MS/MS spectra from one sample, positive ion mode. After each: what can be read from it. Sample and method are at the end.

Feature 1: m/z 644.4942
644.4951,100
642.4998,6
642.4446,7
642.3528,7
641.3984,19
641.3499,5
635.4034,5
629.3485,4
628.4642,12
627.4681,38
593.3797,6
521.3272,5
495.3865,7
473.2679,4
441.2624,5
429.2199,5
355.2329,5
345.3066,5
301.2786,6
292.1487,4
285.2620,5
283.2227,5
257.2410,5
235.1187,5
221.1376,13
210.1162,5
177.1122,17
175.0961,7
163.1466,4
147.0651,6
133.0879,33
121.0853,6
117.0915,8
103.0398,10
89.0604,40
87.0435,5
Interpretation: Tentative composition C32H70NO11+. Elutes at 392 s.
Peak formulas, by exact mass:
- 644.4951 precursor
- 628.4642 C31H66NO11+
- 627.4681 C32H67O11+
- 495.3865 C26H55O8+
- 355.2329 C16H35O8+
- 235.1187 C13H17NO3+•
- 221.1376 C10H21O5+
- 177.1122 C8H17O4+
- 175.0961 C8H15O4+
- 147.0651 C6H11O4+
- 121.0853 C5H13O3+
- 117.0915 C6H13O2+
- 103.0398 C4H7O3+
- 89.0604 C4H9O2+
- 87.0435 C4H7O2+

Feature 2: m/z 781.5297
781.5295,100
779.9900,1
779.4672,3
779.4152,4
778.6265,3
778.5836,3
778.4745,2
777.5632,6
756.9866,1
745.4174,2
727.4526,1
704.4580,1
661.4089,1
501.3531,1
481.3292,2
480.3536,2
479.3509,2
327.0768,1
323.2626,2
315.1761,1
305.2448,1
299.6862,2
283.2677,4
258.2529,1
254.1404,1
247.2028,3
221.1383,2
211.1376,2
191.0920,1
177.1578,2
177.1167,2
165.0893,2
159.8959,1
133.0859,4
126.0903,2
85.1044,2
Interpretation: Tentative composition C38H78NaO14+. Another ion of the same compound would help confirm this. Elutes at 389 s.

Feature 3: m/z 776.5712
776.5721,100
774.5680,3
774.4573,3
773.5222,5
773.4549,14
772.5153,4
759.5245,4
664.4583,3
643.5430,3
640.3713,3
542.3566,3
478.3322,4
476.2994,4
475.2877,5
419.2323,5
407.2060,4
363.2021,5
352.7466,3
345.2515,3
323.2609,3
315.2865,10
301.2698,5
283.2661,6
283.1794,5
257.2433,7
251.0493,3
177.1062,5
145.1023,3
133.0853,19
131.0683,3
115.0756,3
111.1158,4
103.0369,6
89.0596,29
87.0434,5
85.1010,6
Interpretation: Tentative composition C38H82NO14+. This scan alone may not settle the call. Elutes at 389 s.

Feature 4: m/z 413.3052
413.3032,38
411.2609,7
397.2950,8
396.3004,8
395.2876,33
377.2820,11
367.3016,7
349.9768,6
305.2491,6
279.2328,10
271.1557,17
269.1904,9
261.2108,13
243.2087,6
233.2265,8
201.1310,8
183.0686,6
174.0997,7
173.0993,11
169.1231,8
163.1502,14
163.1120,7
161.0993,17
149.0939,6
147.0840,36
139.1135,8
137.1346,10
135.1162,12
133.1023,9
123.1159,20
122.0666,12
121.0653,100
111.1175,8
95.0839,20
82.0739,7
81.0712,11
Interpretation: The ion is C27H41O3+. Elutes at 398 s.

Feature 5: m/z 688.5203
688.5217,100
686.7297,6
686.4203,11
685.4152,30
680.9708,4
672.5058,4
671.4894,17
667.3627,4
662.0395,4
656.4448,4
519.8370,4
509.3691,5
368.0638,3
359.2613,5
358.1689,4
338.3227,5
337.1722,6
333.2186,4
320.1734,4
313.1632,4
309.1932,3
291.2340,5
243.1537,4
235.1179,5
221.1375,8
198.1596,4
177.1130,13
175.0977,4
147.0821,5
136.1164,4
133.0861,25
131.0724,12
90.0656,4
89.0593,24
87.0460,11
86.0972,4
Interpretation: Tentative composition C34H74NO12+. Elutes at 391 s.

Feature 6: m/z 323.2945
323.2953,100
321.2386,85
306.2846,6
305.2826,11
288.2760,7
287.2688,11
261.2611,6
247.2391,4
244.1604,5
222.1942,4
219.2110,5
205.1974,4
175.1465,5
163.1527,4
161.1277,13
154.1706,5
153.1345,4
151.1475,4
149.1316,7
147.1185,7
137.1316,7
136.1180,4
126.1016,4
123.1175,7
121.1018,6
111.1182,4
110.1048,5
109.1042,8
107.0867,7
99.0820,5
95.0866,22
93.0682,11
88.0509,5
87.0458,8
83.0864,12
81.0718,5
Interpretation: The ion is C21H39O2+. This scan alone may not settle the call. Elutes at 400 s.

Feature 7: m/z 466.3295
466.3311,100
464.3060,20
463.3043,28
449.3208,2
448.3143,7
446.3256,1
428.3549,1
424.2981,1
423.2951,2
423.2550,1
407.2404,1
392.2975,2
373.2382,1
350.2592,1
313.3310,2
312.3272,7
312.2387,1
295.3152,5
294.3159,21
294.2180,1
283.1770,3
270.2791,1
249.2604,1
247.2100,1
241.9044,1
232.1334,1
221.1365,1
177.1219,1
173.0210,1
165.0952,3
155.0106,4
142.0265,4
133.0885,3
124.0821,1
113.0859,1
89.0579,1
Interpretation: The ion is C23H49NO6P+. Elutes at 391 s.

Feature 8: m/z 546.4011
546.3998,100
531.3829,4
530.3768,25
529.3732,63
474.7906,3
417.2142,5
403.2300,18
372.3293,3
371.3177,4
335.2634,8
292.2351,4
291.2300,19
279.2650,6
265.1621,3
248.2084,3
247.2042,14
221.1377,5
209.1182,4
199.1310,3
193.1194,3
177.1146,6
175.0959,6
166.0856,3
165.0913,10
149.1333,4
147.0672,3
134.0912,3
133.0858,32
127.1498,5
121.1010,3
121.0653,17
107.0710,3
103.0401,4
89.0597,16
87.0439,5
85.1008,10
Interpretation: [M+NH4]+ of C29H52O8; a weak lead is CCCCCCCCCc1ccc(OCCOCCOCCOCCOCCOCCOCCO)cc1 or something close to it. Elutes at 384 s.
Ranked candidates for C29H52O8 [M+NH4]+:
- CCCCCCC(C)(C)c1ccc(OCCOCCOCCOCCOCCOCCOCCO)cc1 (0.21)
- CCCCCCCCCc1ccc(OCCOCCOCCOCCOCCOCCOCCO)cc1 (0.12)
- not listed (0.67)
Peak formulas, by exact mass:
- 546.3998 precursor
- 529.3732 C29H53O8+
- 403.2300 C20H35O8+
- 291.2300 C19H31O2+
- 247.2042 C17H27O+
- 175.0959 C8H15O4+
- 166.0856 C9H12NO2+
- 165.0913 C10H13O2+
- 121.1010 C9H13+
- 121.0653 C8H9O+
- 107.0710 C4H11O3+
- 87.0439 C4H7O2+
- 85.1008 C6H13+

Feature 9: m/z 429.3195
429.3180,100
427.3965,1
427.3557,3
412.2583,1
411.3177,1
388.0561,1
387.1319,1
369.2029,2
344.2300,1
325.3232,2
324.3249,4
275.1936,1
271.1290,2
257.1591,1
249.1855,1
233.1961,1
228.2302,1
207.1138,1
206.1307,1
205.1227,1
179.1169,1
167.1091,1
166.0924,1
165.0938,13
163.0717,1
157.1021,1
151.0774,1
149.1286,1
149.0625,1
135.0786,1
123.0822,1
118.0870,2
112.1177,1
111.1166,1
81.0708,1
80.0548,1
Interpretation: Tentative composition C24H45O6+. This scan alone may not settle the call. Elutes at 397 s.

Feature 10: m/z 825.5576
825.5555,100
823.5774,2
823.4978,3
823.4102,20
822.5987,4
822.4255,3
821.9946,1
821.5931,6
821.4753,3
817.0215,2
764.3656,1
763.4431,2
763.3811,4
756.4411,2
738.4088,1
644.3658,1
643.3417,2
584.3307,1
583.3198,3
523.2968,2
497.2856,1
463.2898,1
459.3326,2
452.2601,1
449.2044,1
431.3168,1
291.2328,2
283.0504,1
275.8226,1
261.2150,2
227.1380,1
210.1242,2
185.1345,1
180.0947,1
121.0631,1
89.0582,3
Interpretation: Tentative composition C40H82NaO15+. Another ion of the same compound would help confirm this. Elutes at 389 s.

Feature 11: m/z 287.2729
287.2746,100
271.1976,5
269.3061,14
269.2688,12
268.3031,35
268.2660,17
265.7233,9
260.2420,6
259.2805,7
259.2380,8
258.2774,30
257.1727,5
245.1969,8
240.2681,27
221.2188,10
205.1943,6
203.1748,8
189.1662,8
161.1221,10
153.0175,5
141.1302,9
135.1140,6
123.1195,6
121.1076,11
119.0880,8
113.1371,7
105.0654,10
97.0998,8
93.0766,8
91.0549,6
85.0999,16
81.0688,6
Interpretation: The ion is C21H35+. This scan alone may not settle the call. Elutes at 399 s.

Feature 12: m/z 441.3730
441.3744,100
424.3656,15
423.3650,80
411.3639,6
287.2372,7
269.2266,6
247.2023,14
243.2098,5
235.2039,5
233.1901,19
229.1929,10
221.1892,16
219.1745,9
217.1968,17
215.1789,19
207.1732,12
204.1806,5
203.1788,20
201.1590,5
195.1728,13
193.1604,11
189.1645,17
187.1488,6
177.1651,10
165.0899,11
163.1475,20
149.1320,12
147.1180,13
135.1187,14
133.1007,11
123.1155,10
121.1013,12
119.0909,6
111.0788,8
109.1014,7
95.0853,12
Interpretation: The ion is C30H49O2+. Elutes at 394 s.
Peak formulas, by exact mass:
- 441.3744 precursor
- 411.3639 C29H47O+
- 287.2372 C20H31O+
- 269.2266 C20H29+
- 243.2098 C18H27+
- 235.2039 C16H27O+
- 233.1901 C16H25O+
- 221.1892 C15H25O+
- 219.1745 C15H23O+
- 215.1789 C16H23+
- 207.1732 C14H23O+
- 203.1788 C15H23+
- 195.1728 C13H23O+
- 189.1645 C14H21+
- 187.1488 C14H19+
- 165.0899 C10H13O2+
- 163.1475 C12H19+
- 149.1320 C11H17+
- 133.1007 C10H13+
- 121.1013 C9H13+
- 109.1014 C8H13+
- 95.0853 C7H11+

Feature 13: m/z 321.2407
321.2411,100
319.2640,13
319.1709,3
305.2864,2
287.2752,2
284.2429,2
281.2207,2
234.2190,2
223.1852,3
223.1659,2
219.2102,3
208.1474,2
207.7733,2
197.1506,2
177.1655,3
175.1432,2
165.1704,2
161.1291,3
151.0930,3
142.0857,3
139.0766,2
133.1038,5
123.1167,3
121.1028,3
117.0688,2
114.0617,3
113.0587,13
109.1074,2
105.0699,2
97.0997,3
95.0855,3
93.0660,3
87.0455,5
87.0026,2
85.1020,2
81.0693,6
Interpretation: The ion is C20H33O3+. This scan alone may not settle the call. Elutes at 396 s.

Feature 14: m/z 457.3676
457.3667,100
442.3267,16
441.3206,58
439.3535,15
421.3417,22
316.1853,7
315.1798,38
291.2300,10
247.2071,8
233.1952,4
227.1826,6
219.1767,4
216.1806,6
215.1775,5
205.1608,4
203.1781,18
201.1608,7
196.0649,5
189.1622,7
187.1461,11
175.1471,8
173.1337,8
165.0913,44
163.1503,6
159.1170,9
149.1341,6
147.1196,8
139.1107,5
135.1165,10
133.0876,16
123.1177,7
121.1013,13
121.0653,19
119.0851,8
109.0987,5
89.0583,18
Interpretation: Likely formula C30H48O3 ([M+H]+, ion C30H49O3+). Elutes at 385 s.

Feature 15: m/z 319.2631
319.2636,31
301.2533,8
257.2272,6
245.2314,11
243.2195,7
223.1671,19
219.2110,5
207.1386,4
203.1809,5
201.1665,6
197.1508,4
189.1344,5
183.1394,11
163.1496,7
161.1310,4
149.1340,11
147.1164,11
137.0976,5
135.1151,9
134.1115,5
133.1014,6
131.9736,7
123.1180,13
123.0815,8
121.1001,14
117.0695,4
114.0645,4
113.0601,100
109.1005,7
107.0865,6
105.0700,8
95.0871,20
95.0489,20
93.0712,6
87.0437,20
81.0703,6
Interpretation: The ion is C21H35O2+. This scan alone may not settle the call. Elutes at 393 s.
Peak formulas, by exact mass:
- 319.2636 precursor
- 301.2533 C21H33O+
- 257.2272 C19H29+
- 219.2110 C16H27+
- 207.1386 C13H19O2+
- 147.1164 C11H15+
- 133.1014 C10H13+
- 121.1001 C9H13+
- 117.0695 C9H9+
- 113.0601 C6H9O2+
- 109.1005 C8H13+
- 105.0700 C8H9+
- 95.0489 C6H7O+
- 87.0437 C4H7O2+
- 81.0703 C6H9+

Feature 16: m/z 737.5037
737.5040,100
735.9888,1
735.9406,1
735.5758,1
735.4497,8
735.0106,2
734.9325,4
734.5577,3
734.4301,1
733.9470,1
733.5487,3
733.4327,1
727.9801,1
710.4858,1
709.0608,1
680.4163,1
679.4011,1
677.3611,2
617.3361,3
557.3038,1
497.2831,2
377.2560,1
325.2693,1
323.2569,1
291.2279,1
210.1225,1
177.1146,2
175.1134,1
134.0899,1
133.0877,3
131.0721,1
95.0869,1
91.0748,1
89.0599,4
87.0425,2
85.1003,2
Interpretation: Tentative composition C36H74NaO13+. Another ion of the same compound would help confirm this. Elutes at 390 s.

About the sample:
Source: Homo sapiens
Instrument: maXis
Preparation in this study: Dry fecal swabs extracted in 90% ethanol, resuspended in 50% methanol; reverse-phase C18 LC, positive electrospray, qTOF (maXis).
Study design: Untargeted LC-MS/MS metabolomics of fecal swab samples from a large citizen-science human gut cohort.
Material: feces
Clinical group: healthy
Extract: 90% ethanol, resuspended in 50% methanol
Dataset: AmericanGut3K dataset
